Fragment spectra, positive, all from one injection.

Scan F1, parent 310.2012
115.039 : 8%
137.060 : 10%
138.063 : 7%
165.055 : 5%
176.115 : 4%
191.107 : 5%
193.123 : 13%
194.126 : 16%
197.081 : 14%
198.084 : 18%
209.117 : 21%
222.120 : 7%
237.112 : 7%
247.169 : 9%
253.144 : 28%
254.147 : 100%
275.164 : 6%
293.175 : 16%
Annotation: Ion C17H28NO4+, likely [M+NH4]+ of C17H24O4; structure open. Some main peaks are unassigned, so the spectrum may be mixed. Observed at 9.9 min.

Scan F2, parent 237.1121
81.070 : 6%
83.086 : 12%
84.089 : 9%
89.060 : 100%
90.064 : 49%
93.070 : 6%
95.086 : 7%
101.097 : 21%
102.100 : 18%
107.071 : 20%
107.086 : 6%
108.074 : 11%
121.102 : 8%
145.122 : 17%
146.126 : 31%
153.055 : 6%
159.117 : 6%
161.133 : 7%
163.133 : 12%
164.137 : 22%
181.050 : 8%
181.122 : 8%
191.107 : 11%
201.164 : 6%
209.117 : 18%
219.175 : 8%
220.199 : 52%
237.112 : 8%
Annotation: Ion C13H17O4+, likely [M+H]+ of C13H16O4; structure open. Observed at 9.9 min.

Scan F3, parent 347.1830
81.070 : 6% "C6H9+"
93.070 : 4% "C7H9+"
95.086 : 6% "C7H11+"
107.086 : 6% "C8H11+"
109.065 : 4% "C7H9O+"
109.101 : 8% "C8H13+"
119.086 : 6% "C9H11+"
121.102 : 5% "C9H13+"
133.101 : 5%
137.096 : 5% "C9H13O+"
145.101 : 6%
149.096 : 5% "C10H13O+"
157.102 : 4% "C12H13+"
158.073 : 5% "C11H10O+•"
159.117 : 5% "C12H15+"
171.118 : 4% "C13H15+"
173.097 : 4% "C12H13O+"
223.113 : 5% "C16H15O+"
236.992 : 8%
269.154 : 4% "C18H21O2+"
273.111 : 5% "C14H18NaO4+"
283.171 : 5%
291.120 : 13% "C14H20NaO5+"
301.181 : 5%
311.201 : 4%
329.175 : 5%
329.213 : 18%
347.184 : 100% "C18H28NaO5+ precursor"
Annotation: Best ion formula, uncertain: C18H28NaO5+. Confidence 0.75. Observed at 9.9 min.

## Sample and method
Source given for the study: environmental samples
MS platform: Q Exactive
Preparation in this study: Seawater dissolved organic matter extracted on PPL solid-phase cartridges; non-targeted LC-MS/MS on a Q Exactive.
Extract: PPL solid-phase extraction
Material: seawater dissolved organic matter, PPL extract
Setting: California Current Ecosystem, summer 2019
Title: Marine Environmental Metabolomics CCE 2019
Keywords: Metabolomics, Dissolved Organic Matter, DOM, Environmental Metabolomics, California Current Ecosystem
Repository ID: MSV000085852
